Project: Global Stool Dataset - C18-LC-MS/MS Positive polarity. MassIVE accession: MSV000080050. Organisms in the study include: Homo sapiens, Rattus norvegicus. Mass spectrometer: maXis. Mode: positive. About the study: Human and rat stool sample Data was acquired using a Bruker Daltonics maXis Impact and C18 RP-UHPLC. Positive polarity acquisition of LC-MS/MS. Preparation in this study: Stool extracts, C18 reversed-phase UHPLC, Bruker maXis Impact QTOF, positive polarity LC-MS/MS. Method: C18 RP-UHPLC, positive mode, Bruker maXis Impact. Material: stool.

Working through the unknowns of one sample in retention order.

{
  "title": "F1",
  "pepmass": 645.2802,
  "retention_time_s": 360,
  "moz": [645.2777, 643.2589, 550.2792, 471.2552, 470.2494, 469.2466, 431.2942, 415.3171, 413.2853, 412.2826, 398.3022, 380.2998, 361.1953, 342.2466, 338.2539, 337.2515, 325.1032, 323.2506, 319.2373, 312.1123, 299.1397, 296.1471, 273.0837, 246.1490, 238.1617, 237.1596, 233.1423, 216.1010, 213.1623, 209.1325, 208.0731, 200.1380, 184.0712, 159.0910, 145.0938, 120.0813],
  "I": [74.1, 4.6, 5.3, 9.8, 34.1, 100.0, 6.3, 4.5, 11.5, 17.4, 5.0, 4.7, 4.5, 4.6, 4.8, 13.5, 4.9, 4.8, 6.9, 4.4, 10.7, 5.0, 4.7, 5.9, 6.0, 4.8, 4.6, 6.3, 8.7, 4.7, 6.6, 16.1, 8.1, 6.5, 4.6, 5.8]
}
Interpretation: Neutral losses: C6H8O6 to 469.2466. Small ions: 159.0910 C10H11N2+, 120.0813 C8H10N+. Formula: undetermined. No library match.

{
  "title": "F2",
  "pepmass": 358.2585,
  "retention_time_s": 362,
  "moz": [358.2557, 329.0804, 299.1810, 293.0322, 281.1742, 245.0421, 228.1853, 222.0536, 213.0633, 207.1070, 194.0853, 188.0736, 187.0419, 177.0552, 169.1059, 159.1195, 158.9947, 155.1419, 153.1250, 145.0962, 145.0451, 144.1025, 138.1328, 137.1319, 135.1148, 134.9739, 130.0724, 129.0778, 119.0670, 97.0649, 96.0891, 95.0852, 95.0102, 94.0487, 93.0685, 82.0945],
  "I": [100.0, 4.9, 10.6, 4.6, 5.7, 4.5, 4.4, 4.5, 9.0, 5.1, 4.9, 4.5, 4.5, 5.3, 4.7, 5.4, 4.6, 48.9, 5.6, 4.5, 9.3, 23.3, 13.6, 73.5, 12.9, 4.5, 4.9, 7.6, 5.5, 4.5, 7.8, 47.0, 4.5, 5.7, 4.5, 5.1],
  "annotation": ["precursor", "", "", "", "C16H25O4+", "", "", "", "", "", "", "", "", "C10H9O3+", "", "", "", "C10H19O+", "", "", "", "C7H14NO2+", "", "C10H17+", "", "", "", "", "", "C6H9O+", "", "C7H11+", "", "C2H8NO3+", "C7H9+", ""]
}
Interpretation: Ion formula probably C19H36NO5+. Confidence 0.68.

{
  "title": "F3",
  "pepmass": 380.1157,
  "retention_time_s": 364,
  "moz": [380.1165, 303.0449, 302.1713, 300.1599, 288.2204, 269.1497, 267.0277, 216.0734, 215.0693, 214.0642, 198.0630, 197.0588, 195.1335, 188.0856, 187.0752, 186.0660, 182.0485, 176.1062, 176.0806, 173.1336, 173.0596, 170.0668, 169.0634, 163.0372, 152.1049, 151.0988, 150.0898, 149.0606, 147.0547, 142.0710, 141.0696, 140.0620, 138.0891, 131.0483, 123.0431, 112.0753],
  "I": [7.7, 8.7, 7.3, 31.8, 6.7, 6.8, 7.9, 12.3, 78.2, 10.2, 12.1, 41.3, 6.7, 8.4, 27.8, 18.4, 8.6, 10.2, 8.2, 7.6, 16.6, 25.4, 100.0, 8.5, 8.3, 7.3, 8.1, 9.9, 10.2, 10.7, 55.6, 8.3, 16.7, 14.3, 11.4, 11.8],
  "annotation": ["precursor", "", "", "C18H22NO3+", "", "", "", "", "C13H11O3+", "", "", "C13H9O2+", "", "", "C12H11O2+", "C12H10O2+•", "C5H12NO4S+", "C11H14NO+", "", "", "C11H9O2+", "", "C12H9O+", "C9H7O3+", "", "", "C9H12NO+", "", "", "", "C11H9+", "", "", "C9H7O+", "C7H7O2+", "C6H10NO+"]
}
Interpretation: Likely formula C18H21NO6S ([M+H]+, ion C18H22NO6S+). Confidence 0.89.

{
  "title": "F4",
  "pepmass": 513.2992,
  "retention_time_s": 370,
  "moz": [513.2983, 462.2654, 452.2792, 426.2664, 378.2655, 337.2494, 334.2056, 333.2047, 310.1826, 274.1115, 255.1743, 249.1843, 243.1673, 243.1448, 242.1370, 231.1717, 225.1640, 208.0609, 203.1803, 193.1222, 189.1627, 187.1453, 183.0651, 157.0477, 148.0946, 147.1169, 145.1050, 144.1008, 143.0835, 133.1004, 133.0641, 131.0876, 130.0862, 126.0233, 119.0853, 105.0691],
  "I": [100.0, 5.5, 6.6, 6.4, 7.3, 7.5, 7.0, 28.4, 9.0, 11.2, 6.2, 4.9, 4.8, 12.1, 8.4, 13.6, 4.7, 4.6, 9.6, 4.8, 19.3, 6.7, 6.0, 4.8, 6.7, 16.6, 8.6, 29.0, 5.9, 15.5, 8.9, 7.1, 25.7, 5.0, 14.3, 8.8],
  "annotation": ["precursor", "", "C25H42NO4S+", "C23H40NO4S+", "", "", "", "C20H29O4+", "C17H28NO2S+", "C12H20NO4S+", "C18H23O+", "C16H25O2+", "", "", "C12H20NO4+", "C16H23O+", "C17H21+", "C10H10NO4+", "", "C12H17O2+", "C14H21+", "", "C9H11O4+", "", "", "C11H15+", "", "C7H14NO2+", "", "C10H13+", "C9H9O+", "", "C6H12NO2+", "C5H6N2S+•", "C9H11+", "C8H9+"]
}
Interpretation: Ion formula probably C26H45N2O6S+. Confidence 0.56.
Structure candidates for C26H44N2O6S [M+H]+, most likely first: CCCCCCCC=CC=CC=CC(CC(=O)OC(CC(=O)[O-])C[N+](C)(C)C)SCC(N)C(=O)O (in silico): 15%; other: 85%

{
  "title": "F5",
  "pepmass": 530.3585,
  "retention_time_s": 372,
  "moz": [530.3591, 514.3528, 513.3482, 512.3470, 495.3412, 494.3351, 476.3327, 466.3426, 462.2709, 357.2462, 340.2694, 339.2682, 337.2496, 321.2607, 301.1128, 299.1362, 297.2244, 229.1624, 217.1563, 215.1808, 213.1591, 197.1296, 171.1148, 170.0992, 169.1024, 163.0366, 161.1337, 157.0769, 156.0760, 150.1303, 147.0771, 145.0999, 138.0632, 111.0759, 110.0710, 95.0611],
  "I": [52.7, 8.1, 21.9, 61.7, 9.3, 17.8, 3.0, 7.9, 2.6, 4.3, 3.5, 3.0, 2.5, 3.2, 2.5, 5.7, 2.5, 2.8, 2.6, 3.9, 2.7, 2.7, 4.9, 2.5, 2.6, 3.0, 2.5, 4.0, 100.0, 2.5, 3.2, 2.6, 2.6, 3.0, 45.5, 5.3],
  "annotation": ["precursor", "", "", "C30H46N3O4+", "", "C30H44N3O3+", "", "C29H44N3O2+", "", "", "", "", "", "", "", "C17H19N2O3+", "", "", "", "", "", "", "", "", "", "", "", "", "C6H10N3O2+", "", "", "", "", "", "C5H8N3+", "C5H7N2+"]
}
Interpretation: [M+H]+ of C30H47N3O5; probably His-DCA, CC(CCC(=O)NC(Cc1cnc[nH]1)C(=O)O)C1CCC2C3CCC4CC(O)CCC4(C)C3CC(O)C12C or a near isomer. Likely class: Steroids and steroid derivatives. Confidence 0.73.

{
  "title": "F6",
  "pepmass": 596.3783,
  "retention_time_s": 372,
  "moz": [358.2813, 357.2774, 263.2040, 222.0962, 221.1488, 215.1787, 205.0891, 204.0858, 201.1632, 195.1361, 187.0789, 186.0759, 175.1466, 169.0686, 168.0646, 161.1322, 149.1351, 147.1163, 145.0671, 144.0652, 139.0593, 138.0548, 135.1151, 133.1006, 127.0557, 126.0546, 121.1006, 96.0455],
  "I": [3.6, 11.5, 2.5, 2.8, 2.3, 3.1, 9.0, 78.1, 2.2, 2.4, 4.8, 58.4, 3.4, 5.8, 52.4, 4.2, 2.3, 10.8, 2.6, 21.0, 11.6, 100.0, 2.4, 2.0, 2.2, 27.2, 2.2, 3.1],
  "annotation": ["", "C24H37O2+", "", "", "", "", "", "C8H14NO5+", "", "", "", "C8H12NO4+", "", "", "C8H10NO3+", "C12H17+", "", "C11H15+", "", "C6H10NO3+", "", "C7H8NO2+", "", "", "", "C6H8NO2+", "", ""]
}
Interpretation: Tentatively CC(=O)NC1C(OC2CC3C4CCC(C(C)CCC(=O)O)C4(C)CCC3C3(C)CCC(O)CC23)OC(CO)C(O)C1O or a related isomer (C32H53NO9, [M+H]+). Confidence 0.52.
Structure candidates for C32H53NO9 [M+H]+, most likely first: CC(=O)NC1C(OC2CC3C4CCC(C(C)CCC(=O)O)C4(C)CCC3C3(C)CCC(O)CC23)OC(CO)C(O)C1O: 11%; CC(=O)NC1C(OC2CCC3(C)C(C2)CC(O)C2C3CCC3(C)C(C(C)CCC(=O)O)CCC23)OC(CO)C(O)C1O: 8%; CC(=O)NC1C(OC2CC3CC(O)CCC3(C)C3CCC4(C)C(C(C)CCC(=O)O)CCC4C23)OC(CO)C(O)C1O: 5%; CC(=O)NC1C(OC2CCC3(C)C(CCC4C3CC(O)C3(C)C(C(C)CCC(=O)O)CCC43)C2)OC(CO)C(O)C1O: 5%; CC(=O)NC1C(OC2CCC3(C)C(C2)C(O)CC2C4CCC(C(C)CCC(=O)O)C4(C)CCC23)OC(CO)C(O)C1O: 4%; other: 67%

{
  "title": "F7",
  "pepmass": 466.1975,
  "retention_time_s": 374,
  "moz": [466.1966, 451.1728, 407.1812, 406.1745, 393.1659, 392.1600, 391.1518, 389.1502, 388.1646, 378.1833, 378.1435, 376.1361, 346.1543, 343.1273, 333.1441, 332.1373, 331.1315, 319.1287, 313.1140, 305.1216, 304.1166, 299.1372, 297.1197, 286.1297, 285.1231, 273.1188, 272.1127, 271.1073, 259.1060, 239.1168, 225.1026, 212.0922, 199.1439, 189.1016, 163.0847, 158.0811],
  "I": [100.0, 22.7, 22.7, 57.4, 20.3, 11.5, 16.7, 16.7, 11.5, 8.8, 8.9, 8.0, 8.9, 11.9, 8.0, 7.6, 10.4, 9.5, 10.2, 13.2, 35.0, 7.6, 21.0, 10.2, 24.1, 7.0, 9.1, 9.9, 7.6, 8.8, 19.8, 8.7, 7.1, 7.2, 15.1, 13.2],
  "annotation": ["precursor", "C24H25N3O6+•", "", "C23H24N3O4+", "C24H25O5+", "C22H22N3O4+", "C24H23O5+", "C23H21N2O4+", "C23H22N3O3+", "C24H26O4+•", "C21H20N3O4+", "", "C21H20N3O2+", "C18H19N2O5+", "C17H21N2O5+", "C20H18N3O2+", "C22H19O3+", "C16H19N2O5+", "", "", "C16H18NO5+", "C17H19N2O3+", "C14H19NO6+•", "", "C16H17N2O3+", "C12H19NO6+•", "C12H18NO6+", "C15H15N2O3+", "C14H15N2O3+", "C15H15N2O+", "C14H13N2O+", "C10H14NO4+", "C10H19N2O2+", "C11H13N2O+", "", "C7H12NO3+"]
}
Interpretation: Likely formula C25H27N3O6 ([M+H]+, ion C25H28N3O6+). Confidence 0.76.
Structure candidates for C25H27N3O6 [M+H]+, most likely first: Uroerythrin, C=CC1=C(C)C(=O)N=C1C=c1[nH]c(=Cc2[nH]c(O)c(C)c2CCC(=O)O)c(CCC(=O)O)c1C: 40%; C=CC1=C(C)C(=O)NC1=Cc1[nH]c(C=C2NC(=O)C(C)=C2CCC(=O)O)c(CCC(=O)O)c1C: 12%; C=CC1=C(C)C(=Cc2[nH]c(C=C3NC(=O)C(C)=C3CCC(=O)O)c(CCC(=O)O)c2C)NC1=O: 7%; C=Cc1c(C=c2[nH]c(=CC3=NC(=O)C(C)=C3CCC(=O)O)c(CCC(=O)O)c2C)[nH]c(O)c1C: 6%; C=CC1=C(C)C(C=c2[nH]c(=Cc3[nH]c(O)c(C)c3CCC(=O)O)c(CCC(=O)O)c2C)=NC1=O: 5%; other: 30%

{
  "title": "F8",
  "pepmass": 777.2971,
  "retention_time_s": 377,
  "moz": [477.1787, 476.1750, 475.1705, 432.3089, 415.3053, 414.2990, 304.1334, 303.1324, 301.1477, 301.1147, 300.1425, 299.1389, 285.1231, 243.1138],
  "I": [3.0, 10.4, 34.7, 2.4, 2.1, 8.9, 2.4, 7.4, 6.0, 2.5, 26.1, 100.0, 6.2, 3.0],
  "annotation": ["", "", "", "", "", "", "", "C16H19N2O4+", "", "", "", "C17H19N2O3+", "C16H17N2O3+", ""]
}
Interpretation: Likely formula C39H44N4O13 ([M+H]+, ion C39H45N4O13+). Confidence 0.75.
